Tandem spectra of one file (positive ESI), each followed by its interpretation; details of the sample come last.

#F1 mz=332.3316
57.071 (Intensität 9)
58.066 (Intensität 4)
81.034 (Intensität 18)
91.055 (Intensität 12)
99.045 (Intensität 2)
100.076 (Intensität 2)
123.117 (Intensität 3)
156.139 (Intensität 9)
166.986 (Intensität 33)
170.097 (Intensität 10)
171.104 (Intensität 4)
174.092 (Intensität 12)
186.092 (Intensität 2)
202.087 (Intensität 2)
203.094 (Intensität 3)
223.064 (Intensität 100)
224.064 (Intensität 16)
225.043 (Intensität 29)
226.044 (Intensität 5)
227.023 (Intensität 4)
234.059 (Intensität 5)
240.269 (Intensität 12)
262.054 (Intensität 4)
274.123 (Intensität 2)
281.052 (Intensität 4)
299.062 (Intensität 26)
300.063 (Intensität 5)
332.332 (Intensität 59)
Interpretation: Tentative composition C23H42N+. This spectrum alone may not be enough to confirm it. Much of the strong signal is not assigned to this ion. Retention time: 26.5 min.

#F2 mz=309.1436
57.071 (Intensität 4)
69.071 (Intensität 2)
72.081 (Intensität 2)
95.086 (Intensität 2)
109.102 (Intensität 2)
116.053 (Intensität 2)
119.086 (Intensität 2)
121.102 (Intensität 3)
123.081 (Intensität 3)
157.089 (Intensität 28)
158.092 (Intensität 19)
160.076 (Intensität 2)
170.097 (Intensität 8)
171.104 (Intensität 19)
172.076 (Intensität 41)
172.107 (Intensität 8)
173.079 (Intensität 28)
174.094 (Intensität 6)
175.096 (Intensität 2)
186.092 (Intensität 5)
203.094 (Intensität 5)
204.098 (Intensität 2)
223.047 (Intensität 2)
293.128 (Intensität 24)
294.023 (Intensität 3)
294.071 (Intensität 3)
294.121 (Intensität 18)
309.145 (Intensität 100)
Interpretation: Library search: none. No formula scored well. Low-mass fragments fit 123.081 C8H11O+, 121.102 C9H13+, 119.086 C9H11+, 109.102 C8H13+, 57.071 C4H9+. Retention time: 26.5 min.

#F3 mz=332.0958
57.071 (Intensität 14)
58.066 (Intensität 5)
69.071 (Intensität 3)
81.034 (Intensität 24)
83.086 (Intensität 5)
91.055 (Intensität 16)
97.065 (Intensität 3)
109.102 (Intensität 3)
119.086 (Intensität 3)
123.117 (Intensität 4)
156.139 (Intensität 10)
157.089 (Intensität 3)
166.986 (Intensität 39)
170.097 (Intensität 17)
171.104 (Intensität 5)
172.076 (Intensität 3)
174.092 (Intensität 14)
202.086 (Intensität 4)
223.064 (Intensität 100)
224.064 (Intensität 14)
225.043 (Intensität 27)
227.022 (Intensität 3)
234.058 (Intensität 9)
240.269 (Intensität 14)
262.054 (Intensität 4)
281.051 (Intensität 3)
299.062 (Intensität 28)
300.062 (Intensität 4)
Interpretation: Tentative composition C17H18NO4S+. Another ion of the same compound would help confirm this. Retention time: 26.5 min.
Assigned peaks: 57.071 C4H9+ | 58.066 C3H8N+ | 81.034 C5H5O+ | 83.086 C6H11+ | 91.055 C7H7+ | 223.064 C14H9NO2+• | 225.043 C13H7NO3+• | 299.062 C16H13NO3S+•

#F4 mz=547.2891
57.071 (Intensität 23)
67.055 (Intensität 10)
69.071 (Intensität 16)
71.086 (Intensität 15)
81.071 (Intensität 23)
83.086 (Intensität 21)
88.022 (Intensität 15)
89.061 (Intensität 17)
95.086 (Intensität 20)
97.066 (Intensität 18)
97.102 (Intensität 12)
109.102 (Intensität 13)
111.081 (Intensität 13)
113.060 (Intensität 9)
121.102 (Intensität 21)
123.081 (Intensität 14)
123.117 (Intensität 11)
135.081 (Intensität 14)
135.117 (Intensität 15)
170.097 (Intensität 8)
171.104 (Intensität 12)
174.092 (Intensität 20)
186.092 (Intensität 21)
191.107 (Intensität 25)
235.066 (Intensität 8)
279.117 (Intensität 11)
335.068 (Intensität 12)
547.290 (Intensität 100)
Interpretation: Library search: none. No formula scored well. Low-mass fragments fit 135.117 C10H15+, 135.081 C9H11O+, 123.117 C9H15+, 123.081 C8H11O+, 121.102 C9H13+, 113.060 C6H9O2+, 109.102 C8H13+, 97.102 C7H13+, 97.066 C6H9O+, 95.086 C7H11+, 89.061 C4H9O2+, 83.086 C6H11+, 81.071 C6H9+, 71.086 C5H11+, 69.071 C5H9+, 67.055 C5H7+, 57.071 C4H9+. Often a marker: 89.061 (polyethylene glycol unit); isomers are possible. Retention time: 26.5 min.

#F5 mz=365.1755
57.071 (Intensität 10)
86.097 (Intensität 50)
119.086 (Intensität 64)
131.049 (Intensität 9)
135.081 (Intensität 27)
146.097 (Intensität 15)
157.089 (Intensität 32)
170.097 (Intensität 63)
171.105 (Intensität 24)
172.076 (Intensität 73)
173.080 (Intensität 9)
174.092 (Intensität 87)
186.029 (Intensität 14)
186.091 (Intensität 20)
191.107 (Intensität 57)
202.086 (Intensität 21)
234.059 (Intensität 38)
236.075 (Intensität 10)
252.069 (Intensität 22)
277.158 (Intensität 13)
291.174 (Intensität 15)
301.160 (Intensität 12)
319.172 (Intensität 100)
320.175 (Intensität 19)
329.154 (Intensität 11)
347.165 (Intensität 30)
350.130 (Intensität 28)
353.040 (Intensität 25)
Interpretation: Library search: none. No formula scored well. Losses from the precursor: H2O to 347.165, CH2O2 + H2O to 301.160. Low-mass fragments fit 146.097 C10H12N+, 119.086 C9H11+, 86.097 C5H12N+, 57.071 C4H9+. Often a marker: 86.097 (leucine or isoleucine immonium); isomers are possible. Retention time: 26.5 min.

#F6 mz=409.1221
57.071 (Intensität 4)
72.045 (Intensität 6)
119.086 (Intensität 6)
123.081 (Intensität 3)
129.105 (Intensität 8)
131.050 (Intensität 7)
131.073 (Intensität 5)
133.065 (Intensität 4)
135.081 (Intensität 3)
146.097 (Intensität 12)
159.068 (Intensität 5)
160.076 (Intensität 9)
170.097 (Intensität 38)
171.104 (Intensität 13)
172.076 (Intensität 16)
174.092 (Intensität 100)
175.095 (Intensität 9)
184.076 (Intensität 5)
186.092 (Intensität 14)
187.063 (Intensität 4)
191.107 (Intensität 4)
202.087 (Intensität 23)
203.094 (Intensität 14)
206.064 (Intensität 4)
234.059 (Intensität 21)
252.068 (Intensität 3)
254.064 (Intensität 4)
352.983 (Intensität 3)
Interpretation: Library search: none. No formula scored well. Low-mass fragments fit 146.097 C10H12N+, 119.086 C9H11+, 72.045 C3H6NO+. Retention time: 26.5 min.

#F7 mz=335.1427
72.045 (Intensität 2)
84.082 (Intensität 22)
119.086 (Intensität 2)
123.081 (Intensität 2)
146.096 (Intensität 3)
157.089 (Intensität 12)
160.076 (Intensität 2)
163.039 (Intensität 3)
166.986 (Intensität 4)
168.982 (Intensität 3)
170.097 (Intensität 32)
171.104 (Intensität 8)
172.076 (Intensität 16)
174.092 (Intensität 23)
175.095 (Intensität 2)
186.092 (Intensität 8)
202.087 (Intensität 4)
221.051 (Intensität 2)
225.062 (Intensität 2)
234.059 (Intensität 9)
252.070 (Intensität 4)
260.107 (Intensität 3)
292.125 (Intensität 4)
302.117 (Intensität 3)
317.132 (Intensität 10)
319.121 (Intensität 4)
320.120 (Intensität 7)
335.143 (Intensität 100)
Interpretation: Tentatively 1-[5-(dimethylamino)naphthalen-1-yl]sulfonylpiperidin-3-ol, CN(C)c1cccc2c(S(=O)(=O)N3CCCC(O)C3)cccc12 or a related isomer (C17H22N2O3S, [M+H]+). Retention time: 26.5 min.
Candidates for C17H22N2O3S [M+H]+, with the chance of each: 1-[5-(dimethylamino)naphthalen-1-yl]sulfonylpiperidin-3-ol, CN(C)c1cccc2c(S(=O)(=O)N3CCCC(O)C3)cccc12 (41%) | 1-[5-(dimethylamino)naphthalen-1-yl]sulfonylpiperidin-4-ol, CN(C)c1cccc2c(S(=O)(=O)N3CCC(O)CC3)cccc12 (17%) | CN(C)c1cccc2c(S(=O)(=O)N3CCCC3CO)cccc12 (4%) | not listed (38%)
Assigned peaks: 72.045 C3H6NO+ | 84.082 C5H10N+ | 119.086 C9H11+ | 123.081 C8H11O+ | 146.096 C10H12N+ (C7H11NO3S lost) | 157.089 C11H11N+• | 160.076 C10H10NO+ (C7H13NO2S lost) | 163.039 C9H7O3+ (C8H16N2S lost) | 172.076 C11H10NO+ (C6H13NO2S lost) | 186.092 C12H12NO+ (C5H11NO2S lost) | 202.087 C12H12NO2+ (C5H11NOS lost) | 234.059 C12H12NO2S+ (C5H11NO lost) | 252.070 C12H14NO3S+ (C5H9N lost) | 292.125 C15H20N2O2S+• | 320.120 C16H20N2O3S+• | 335.143 precursor

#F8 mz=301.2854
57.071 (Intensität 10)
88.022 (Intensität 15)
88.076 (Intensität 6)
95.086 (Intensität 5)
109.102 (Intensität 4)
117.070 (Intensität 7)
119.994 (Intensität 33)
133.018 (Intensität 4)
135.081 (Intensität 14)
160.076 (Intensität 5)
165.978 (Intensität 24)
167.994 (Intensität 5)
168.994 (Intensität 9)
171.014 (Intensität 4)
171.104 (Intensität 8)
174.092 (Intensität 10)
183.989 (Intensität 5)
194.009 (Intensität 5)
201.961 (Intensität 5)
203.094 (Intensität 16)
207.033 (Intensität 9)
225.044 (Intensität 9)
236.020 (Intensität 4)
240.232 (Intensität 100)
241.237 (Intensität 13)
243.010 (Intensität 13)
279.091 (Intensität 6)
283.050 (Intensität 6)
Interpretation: Ion C17H37N2O2+, likely [M+H]+ of C17H36N2O2; structure open. Retention time: 26.5 min.
Candidates, with the chance of each: lauramidopropyl dimethylamine oxide, CCCCCCCCCCCC(=O)NCCC[N+](C)(C)[O-] as [M+H]+ (38%) | 3-(dodecanoylamino)propyl-hydroxy-dimethylazanium, CCCCCCCCCCCC(=O)NCCC[N+](C)(C)O as [M]+ (4%) | not listed (58%)
Assigned peaks: 57.071 C4H9+ | 88.076 C4H10NO+ | 95.086 C7H11+ | 117.070 C9H9+ (C8H28N2O2 lost) | 135.081 C9H11O+ (C8H26N2O lost) | 240.232 C15H30NO+ (C2H7NO lost)

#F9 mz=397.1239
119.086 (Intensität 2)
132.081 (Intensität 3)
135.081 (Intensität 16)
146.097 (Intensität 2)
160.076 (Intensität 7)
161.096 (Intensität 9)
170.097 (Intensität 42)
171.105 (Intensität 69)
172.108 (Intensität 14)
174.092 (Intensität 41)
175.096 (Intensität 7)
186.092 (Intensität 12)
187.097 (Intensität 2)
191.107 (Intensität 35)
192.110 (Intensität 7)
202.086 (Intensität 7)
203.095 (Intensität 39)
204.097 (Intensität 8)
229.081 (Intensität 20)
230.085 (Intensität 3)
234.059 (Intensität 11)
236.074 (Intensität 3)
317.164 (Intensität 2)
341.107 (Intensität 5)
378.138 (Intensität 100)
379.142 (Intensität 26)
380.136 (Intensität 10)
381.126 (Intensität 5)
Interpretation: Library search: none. No formula scored well. Low-mass fragments fit 135.081 C9H11O+. Retention time: 26.5 min.

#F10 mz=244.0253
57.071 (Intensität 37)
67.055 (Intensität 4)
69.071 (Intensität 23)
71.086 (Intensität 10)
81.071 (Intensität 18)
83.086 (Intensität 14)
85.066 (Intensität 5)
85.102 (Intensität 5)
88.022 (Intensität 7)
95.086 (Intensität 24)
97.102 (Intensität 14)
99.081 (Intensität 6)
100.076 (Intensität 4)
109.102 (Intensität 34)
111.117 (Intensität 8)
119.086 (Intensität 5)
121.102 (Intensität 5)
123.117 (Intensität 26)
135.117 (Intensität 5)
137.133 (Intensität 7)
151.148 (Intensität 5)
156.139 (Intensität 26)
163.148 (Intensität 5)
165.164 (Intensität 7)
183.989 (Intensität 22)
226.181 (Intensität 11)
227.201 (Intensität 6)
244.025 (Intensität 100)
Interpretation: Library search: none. No formula scored well. Retention time: 26.5 min.

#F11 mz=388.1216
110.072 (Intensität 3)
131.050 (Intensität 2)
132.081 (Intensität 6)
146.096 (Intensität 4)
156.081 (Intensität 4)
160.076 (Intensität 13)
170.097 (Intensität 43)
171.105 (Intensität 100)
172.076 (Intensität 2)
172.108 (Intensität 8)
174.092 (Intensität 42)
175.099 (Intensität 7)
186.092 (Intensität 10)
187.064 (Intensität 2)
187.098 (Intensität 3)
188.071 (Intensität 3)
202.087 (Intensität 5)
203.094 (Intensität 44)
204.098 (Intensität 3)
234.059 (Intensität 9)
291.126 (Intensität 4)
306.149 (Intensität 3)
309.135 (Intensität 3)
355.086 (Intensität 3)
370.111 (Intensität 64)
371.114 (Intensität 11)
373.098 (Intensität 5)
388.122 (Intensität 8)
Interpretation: Tentative composition C20H22NO5S+. Another ion of the same compound would help confirm this. Retention time: 26.5 min.
Assigned peaks: 132.081 C9H10N+ | 156.081 C11H10N+ | 160.076 C10H10NO+ | 186.092 C12H12NO+ | 202.087 C12H12NO2+ (C8H10O3S lost) | 203.094 C12H13NO2+• | 234.059 C12H12NO2S+ (C8H10O3 lost) | 370.111 C20H20NO4S+ (H2O lost) | 388.122 precursor

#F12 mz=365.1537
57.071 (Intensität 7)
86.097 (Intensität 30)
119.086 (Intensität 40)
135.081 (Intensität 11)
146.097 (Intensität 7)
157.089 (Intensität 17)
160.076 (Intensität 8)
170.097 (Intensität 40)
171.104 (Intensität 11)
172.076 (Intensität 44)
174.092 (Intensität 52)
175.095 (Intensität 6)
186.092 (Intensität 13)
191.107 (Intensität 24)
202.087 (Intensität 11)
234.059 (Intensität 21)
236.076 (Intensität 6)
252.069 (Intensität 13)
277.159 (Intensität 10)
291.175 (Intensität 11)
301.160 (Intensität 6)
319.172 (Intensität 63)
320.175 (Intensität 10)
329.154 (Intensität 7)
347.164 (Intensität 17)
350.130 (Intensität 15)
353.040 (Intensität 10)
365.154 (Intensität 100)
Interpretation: Tentative composition C18H25N2O4S+. Retention time: 26.5 min.
Candidates for C18H24N2O4S [M+H]+, with the chance of each: CC(C)CC(NS(=O)(=O)c1cccc2c(N(C)C)cccc12)C(=O)O (20%) | CCC(C)C(NS(=O)(=O)c1cccc2c(N(C)C)cccc12)C(=O)O (15%) | CCCCC(NS(=O)(=O)c1cccc2c(N(C)C)cccc12)C(=O)O (15%) | not listed (50%)
Assigned peaks: 57.071 C4H9+ | 86.097 C5H12N+ | 119.086 C9H11+ | 135.081 C9H11O+ | 146.097 C10H12N+ | 157.089 C11H11N+• | 160.076 C10H10NO+ | 172.076 C11H10NO+ (C7H15NO3S lost) | 186.092 C12H12NO+ (C6H13NO3S lost) | 191.107 C12H15O2+ (C6H10N2O2S lost) | 202.087 C12H12NO2+ (C6H13NO2S lost) | 234.059 C12H12NO2S+ (C6H13NO2 lost) | 236.076 C12H14NO2S+ (C6H11NO2 lost) | 350.130 C17H22N2O4S+• | 365.154 precursor

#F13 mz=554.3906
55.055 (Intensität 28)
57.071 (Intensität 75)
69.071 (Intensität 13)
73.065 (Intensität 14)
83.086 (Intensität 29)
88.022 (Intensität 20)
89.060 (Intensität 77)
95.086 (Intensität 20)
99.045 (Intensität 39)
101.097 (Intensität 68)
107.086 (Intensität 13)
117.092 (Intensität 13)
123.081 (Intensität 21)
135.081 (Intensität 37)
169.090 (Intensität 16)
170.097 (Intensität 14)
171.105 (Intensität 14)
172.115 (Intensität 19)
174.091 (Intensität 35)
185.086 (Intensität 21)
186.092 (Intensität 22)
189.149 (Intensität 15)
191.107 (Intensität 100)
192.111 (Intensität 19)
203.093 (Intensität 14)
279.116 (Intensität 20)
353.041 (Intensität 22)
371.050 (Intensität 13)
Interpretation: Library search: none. No formula scored well. Low-mass fragments fit 123.081 C8H11O+, 117.092 C6H13O2+, 107.086 C8H11+, 101.097 C6H13O+, 99.045 C5H7O2+, 95.086 C7H11+, 89.060 C4H9O2+, 83.086 C6H11+, 73.065 C4H9O+, 69.071 C5H9+, 57.071 C4H9+, 55.055 C4H7+. Often a marker: 89.060 (polyethylene glycol unit); isomers are possible. Retention time: 26.5 min.

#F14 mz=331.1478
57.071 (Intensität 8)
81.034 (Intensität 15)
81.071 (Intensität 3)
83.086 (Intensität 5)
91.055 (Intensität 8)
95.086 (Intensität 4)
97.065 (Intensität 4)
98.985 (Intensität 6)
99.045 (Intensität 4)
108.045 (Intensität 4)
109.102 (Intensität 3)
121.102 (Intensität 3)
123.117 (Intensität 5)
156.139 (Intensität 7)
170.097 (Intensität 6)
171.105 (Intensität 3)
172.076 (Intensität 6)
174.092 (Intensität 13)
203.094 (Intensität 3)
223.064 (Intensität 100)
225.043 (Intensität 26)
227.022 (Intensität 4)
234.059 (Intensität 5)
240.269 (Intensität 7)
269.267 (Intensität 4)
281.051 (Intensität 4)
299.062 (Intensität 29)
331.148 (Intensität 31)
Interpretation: Tentative composition C18H23N2O2S+. Another ion of the same compound would help confirm this. Retention time: 26.5 min.

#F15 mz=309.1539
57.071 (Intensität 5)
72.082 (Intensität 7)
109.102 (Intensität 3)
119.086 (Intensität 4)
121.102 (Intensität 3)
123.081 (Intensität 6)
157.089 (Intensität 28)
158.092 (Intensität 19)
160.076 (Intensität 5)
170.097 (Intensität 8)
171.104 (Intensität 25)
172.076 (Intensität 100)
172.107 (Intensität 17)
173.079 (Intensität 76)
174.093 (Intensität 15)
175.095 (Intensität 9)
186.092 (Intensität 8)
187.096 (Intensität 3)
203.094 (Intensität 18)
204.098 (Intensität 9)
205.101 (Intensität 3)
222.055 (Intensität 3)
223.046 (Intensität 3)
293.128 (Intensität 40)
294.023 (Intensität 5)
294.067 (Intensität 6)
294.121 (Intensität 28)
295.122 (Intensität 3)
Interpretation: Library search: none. No formula scored well. Low-mass fragments fit 123.081 C8H11O+, 72.082 C4H10N+. Retention time: 26.5 min.

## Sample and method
Source given for the study: environmental samples
Material: fracking fluid
Method: amino acid targeted analysis
Title: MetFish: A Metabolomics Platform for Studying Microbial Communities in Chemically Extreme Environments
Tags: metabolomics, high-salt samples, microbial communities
